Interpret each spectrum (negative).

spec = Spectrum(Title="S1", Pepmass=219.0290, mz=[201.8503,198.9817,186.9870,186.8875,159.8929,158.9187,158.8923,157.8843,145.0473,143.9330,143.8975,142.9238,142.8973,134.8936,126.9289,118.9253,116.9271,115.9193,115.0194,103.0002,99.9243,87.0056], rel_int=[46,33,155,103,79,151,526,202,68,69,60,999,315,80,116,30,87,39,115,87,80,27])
Likely inorganic or metal-containing ion. The spectrum may be mixed. Observed at 0.6 min. CE 40.

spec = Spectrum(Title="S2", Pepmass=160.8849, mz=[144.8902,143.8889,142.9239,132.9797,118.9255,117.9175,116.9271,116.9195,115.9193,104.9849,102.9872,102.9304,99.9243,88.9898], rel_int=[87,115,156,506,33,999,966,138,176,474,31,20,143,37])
Likely inorganic or metal-containing ion. The spectrum may be mixed. Observed at 0.8 min. CE 40.

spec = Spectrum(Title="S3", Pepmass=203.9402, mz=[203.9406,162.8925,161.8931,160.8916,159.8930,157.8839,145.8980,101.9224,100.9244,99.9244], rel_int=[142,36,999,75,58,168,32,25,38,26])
Likely inorganic or metal-containing ion. Observed at 0.8 min. CE 40.

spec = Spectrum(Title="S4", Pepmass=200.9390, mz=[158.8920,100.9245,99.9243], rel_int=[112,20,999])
Likely inorganic or metal-containing ion. The spectrum may be mixed. Observed at 0.8 min. CE 40.

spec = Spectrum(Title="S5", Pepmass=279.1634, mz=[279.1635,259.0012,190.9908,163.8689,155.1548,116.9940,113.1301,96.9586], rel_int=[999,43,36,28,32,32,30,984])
C13H27O4S-; most likely C13H28O4S as [M-H]-. No structure assigned. Observed at 0.8 min. CE 40.

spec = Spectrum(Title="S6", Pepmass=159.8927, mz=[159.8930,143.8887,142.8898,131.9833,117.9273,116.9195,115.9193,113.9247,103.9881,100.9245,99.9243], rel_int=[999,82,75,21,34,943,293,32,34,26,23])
Likely inorganic or metal-containing ion. Observed at 1.4 min. CE 40.

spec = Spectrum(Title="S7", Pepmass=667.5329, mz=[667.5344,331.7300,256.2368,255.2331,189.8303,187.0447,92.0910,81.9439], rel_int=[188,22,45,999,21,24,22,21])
Candidate ion formulas, none certain: C43H71O5-, score 0.28. Observed at 1.9 min. CE 40.

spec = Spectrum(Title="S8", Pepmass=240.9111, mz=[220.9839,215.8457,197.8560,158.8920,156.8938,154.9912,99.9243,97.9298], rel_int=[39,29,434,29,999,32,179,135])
Likely inorganic or metal-containing ion. The spectrum may be mixed. Observed at 1.9 min. CE 40.

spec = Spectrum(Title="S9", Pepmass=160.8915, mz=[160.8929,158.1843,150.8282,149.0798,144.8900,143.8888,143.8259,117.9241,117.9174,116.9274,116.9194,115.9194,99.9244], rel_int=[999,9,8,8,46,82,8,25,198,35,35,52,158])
Likely inorganic or metal-containing ion. Observed at 3.2 min. CE 40.

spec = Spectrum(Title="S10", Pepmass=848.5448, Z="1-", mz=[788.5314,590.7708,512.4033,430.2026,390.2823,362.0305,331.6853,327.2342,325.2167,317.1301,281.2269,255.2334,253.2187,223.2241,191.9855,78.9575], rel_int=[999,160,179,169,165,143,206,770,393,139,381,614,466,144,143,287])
The ion is C47H79NO10P-. Observed at 5.0 min. CE 40.

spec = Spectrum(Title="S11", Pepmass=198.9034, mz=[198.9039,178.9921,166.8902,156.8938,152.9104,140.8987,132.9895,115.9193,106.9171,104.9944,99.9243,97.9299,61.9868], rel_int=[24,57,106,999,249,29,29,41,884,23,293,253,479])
Likely inorganic or metal-containing ion. The spectrum may be mixed. Observed at 5.1 min. CE 40.

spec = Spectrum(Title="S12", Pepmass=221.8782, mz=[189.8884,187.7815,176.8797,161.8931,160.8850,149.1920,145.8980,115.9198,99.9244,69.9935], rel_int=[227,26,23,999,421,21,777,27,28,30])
Likely inorganic or metal-containing ion. Observed at 5.9 min. CE 40.

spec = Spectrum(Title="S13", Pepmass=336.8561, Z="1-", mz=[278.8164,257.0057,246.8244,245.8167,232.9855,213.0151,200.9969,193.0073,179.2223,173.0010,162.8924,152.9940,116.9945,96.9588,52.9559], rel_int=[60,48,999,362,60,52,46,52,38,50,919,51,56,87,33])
Likely inorganic or metal-containing ion. Observed at 6.2 min. CE 40.

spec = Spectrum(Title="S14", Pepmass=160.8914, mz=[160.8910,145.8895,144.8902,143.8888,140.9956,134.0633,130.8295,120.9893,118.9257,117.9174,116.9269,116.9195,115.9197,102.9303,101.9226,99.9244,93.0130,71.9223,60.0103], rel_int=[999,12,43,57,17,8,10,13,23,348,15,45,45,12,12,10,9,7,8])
Likely inorganic or metal-containing ion. Observed at 6.6 min. CE 40.

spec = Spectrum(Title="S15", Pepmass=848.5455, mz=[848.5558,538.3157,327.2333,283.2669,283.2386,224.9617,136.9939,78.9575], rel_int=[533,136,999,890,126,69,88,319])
C47H79NO10P-; most likely C45H76NO8P as [M+CH3COO]-. No structure assigned. Observed at 6.7 min. CE 40.

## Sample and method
Organism: Mus musculus
Mass spectrometer: Thermo Q Exactive Plus Orbitrap
Preparation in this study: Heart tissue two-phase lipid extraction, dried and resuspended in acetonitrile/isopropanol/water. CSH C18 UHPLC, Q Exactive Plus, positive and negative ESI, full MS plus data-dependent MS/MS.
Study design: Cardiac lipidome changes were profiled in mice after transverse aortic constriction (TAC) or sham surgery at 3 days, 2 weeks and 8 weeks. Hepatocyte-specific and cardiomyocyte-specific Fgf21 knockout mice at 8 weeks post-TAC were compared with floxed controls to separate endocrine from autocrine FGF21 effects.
Sample: material: heart; genotype: hepatocyte-specific Fgf21 knockout (Alb-Cre); treatment: transverse aortic constriction; time: 8 weeks post-surgery; method: negative ion mode, reversed phase C18
Project: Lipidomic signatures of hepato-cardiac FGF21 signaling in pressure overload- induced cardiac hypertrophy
